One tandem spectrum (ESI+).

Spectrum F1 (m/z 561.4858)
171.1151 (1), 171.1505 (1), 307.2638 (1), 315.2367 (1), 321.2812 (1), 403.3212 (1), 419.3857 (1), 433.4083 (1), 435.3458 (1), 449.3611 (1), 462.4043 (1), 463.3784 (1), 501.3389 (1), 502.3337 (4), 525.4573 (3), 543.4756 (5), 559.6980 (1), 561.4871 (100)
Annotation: Losses from the precursor: H2O to 543.4756. Fragments with one fitting formula: 171.1505 C9H19N2O+. No formula scored well. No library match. It comes off at 4.0 min.

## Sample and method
Run type: pooled QC
Method: positive mode
Project: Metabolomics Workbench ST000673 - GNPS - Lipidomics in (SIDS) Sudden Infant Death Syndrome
